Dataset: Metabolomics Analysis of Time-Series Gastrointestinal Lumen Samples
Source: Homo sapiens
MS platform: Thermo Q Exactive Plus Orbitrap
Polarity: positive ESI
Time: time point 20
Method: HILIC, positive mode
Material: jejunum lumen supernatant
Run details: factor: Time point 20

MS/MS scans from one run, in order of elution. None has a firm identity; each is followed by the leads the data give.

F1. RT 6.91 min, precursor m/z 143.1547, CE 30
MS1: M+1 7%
mz=60.464 intensity=155
mz=72.081 intensity=299 annotation=C4H10N+ (C4H9N lost)
mz=73.473 intensity=191
mz=84.208 intensity=158
mz=91.805 intensity=160
mz=95.050 intensity=392
mz=100.112 intensity=1000 annotation=C6H14N+ (C2H5N lost)
What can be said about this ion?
The ion is C8H19N2+.

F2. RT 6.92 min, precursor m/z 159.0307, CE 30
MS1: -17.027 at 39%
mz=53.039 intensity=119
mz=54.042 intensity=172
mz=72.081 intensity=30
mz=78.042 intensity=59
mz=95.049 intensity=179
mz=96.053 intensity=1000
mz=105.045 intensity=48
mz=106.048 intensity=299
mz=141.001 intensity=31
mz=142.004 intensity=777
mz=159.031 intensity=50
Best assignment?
Mass differences fit NH3 to 142.004. Low-mass fragments fit 95.049 C6H7O+, 53.039 C4H5+.

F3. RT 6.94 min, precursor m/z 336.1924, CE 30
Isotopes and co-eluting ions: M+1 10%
mz=86.097 intensity=834 annotation=C5H12N+
mz=100.913 intensity=56
mz=120.081 intensity=1000 annotation=C8H10N+
mz=154.122 intensity=57
mz=201.979 intensity=71
mz=223.108 intensity=397 annotation=C11H15N2O3+
mz=233.165 intensity=665 annotation=C14H21N2O+
mz=261.163 intensity=78
Which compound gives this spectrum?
[M+H]+ of C17H25N3O4; a weak lead is Leu-Phe-Gly, CC(C)CC(N)C(=O)NC(Cc1ccccc1)C(=O)NCC(=O)O or something close to it. Likely class: Polypeptides.
Chance of each structure for C17H25N3O4 [M+H]+: Leu-Phe-Gly, CC(C)CC(N)C(=O)NC(Cc1ccccc1)C(=O)NCC(=O)O, p=38%; Ile-Phe-Gly, CCC(C)C(N)C(=O)NC(Cc1ccccc1)C(=O)NCC(=O)O, p=7%; not listed, p=55%

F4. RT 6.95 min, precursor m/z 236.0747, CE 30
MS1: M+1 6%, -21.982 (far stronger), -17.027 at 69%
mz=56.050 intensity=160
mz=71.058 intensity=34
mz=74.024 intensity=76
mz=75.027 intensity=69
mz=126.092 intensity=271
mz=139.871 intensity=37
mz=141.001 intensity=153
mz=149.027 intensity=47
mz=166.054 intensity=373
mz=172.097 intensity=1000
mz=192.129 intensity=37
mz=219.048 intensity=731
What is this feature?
The ion is C12H14NO2S+. A better scan would help confirm this. Some main peaks are unassigned, so the spectrum may be mixed.

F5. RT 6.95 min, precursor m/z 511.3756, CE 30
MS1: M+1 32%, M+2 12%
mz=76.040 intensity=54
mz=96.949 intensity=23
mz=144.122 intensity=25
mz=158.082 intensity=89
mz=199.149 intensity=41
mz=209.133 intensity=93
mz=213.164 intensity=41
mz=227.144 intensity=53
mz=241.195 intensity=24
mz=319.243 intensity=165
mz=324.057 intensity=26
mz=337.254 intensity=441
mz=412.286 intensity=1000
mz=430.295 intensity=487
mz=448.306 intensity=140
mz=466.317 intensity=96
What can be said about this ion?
Ion C28H51N2O6+, likely [M+NH4]+ of C28H47NO6; structure open.

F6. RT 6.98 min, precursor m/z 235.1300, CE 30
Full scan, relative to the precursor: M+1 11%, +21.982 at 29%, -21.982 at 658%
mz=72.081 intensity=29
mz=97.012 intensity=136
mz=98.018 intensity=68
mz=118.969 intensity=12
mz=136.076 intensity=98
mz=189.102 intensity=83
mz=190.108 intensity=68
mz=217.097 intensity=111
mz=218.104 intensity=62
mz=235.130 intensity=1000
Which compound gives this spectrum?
Mass differences fit NH3 to 218.104, CH3NO to 190.108. Low-mass fragments fit 72.081 C4H10N+.

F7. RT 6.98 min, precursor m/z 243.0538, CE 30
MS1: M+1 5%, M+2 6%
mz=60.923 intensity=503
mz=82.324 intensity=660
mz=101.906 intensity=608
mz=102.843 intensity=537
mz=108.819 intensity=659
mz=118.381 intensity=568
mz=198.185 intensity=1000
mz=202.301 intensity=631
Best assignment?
The ion is C11H12KN2O2+. Another ion of the same compound would help confirm this. Some main peaks are unassigned, so the spectrum may be mixed.

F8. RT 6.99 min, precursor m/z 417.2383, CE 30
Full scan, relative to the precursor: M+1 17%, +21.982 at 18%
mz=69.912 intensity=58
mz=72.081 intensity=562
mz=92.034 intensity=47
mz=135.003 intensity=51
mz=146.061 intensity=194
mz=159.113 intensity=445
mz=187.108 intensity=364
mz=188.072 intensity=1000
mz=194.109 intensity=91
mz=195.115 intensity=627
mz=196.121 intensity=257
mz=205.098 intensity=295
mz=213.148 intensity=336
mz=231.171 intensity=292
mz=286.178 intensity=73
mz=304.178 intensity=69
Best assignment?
Tentative formulas, best first: C17H34N6O4P+ (94% of fragment height). Low-mass fragments fit 159.113 C7H15N2O2+, 72.081 C4H10N+.

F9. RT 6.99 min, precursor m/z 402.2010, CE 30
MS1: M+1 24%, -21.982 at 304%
mz=140.069 intensity=48 annotation=C5H11NNaO2+
mz=204.064 intensity=84 annotation=C9H11NNaO3+
mz=214.048 intensity=107 annotation=C10H9NNaO3+
mz=285.122 intensity=16
mz=303.133 intensity=583 annotation=C14H20N2NaO4+ (C5H9NO lost)
mz=402.201 intensity=1000 annotation=C19H29N3NaO5+ (precursor)
What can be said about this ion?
[M+Na]+ of C19H29N3O5; a weak lead is Val-tyr-val, CC(C)C(N)C(=O)NC(Cc1ccc(O)cc1)C(=O)NC(C(=O)O)C(C)C or something close to it.
Chance of each structure for C19H29N3O5 [M+Na]+: Val-tyr-val, CC(C)C(N)C(=O)NC(Cc1ccc(O)cc1)C(=O)NC(C(=O)O)C(C)C, p=60%; not listed, p=40%

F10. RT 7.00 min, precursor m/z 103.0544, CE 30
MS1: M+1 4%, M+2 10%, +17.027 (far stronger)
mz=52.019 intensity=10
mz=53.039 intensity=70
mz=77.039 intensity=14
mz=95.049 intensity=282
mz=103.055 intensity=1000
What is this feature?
The ion is C8H7+. Possibly formed in the source.

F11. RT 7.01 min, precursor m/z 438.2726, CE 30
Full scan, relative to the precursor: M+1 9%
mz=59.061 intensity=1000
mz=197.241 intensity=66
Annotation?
Tentative formulas, best first: C21H36N5O5+ (72% of fragment height). If right, neutral C21H35N5O5, [M+H]+. Low-mass fragments fit 59.061 C2H7N2+.

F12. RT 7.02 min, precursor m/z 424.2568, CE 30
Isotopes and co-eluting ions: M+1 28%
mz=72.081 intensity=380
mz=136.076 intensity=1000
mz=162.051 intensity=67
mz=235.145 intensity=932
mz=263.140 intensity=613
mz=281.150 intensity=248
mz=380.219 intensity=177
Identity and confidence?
Low-mass fragments fit 136.076 C8H10NO+, 72.081 C4H10N+.

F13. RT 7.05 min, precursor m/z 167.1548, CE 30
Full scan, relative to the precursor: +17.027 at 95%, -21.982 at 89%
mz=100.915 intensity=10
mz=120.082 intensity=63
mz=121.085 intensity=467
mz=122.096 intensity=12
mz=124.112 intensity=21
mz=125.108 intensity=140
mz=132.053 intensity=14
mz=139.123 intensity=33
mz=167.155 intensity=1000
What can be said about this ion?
Best ion formula, uncertain: C10H19N2+.

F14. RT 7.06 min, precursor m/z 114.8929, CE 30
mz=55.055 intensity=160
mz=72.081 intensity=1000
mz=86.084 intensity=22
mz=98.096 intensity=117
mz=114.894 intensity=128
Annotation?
Unassigned. The spectrum may be mixed.

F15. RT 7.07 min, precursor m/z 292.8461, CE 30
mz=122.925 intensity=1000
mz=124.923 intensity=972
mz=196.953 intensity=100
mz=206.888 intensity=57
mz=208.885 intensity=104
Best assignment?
Likely inorganic or metal-containing ion.

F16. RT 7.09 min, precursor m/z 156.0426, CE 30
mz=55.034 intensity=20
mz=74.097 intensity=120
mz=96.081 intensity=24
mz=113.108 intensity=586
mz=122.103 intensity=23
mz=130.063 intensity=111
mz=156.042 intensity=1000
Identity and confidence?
Unknown.

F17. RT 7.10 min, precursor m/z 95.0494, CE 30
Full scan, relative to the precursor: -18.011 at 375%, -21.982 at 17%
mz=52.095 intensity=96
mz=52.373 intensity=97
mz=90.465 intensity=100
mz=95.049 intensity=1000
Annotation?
Best ion formula, uncertain: C6H7O+. A better scan would help confirm this.

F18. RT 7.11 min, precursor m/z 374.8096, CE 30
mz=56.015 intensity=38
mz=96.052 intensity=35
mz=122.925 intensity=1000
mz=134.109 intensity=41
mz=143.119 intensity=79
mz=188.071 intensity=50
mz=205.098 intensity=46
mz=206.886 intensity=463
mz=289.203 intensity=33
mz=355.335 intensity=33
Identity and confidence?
Likely inorganic or metal-containing ion.

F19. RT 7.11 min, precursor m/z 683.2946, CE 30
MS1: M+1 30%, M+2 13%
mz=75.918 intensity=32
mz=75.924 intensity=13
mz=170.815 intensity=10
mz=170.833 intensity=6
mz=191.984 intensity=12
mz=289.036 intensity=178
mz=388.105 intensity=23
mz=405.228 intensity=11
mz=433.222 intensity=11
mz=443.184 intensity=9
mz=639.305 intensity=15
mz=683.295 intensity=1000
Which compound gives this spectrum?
Tentative formulas, best first: C34H43N4O11+ (63% of fragment height).

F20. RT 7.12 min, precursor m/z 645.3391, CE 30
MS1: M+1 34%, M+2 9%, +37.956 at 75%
mz=405.230 intensity=11
mz=433.223 intensity=9
mz=451.233 intensity=9 annotation=C20H36KN4O5+
mz=548.286 intensity=78 annotation=C25H43KN5O6+ (C5H7NO lost)
mz=645.339 intensity=1000 annotation=C30H50KN6O7+ (precursor)
Annotation?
[M+K]+ of C30H50N6O7; a weak lead is CC(C)C(NC(=O)C1CCCN1)C(=O)NC(C(=O)NC(C(=O)N1CCCC1C(=O)N1CCCC1C(=O)O)C(C)C)C(C)C or something close to it. Likely class: Polypeptides. Another ion of the same compound would help confirm this.

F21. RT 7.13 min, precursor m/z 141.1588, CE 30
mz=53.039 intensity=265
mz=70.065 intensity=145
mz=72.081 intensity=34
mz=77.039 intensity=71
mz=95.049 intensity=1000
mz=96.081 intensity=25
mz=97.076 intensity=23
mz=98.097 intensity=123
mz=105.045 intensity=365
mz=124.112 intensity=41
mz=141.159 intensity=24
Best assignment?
Not annotated. The spectrum may be mixed.

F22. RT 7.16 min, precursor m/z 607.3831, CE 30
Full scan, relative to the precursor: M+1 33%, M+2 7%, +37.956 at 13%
mz=70.065 intensity=316 annotation=C4H8N+
mz=72.081 intensity=37
mz=116.071 intensity=81 annotation=C5H10NO2+
mz=169.134 intensity=270 annotation=C9H17N2O+
mz=197.129 intensity=606 annotation=C10H17N2O2+
mz=213.124 intensity=1000 annotation=C10H17N2O3+
mz=296.198 intensity=529 annotation=C15H26N3O3+
mz=312.193 intensity=39
mz=367.271 intensity=118 annotation=C19H35N4O3+
mz=393.251 intensity=22
mz=395.266 intensity=366 annotation=C20H35N4O4+
mz=492.320 intensity=34
mz=607.383 intensity=97 annotation=C30H51N6O7+ (precursor)
Identity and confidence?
[M+H]+ of C30H50N6O7; a weak lead is CC(C)C(NC(=O)C1CCCN1)C(=O)NC(C(=O)NC(C(=O)N1CCCC1C(=O)N1CCCC1C(=O)O)C(C)C)C(C)C or something close to it. Likely class: Polypeptides.
Chance of each structure for C30H50N6O7 [M+H]+: CC(C)C(NC(=O)C1CCCN1)C(=O)NC(C(=O)NC(C(=O)N1CCCC1C(=O)N1CCCC1C(=O)O)C(C)C)C(C)C, p=62%; not listed, p=38%
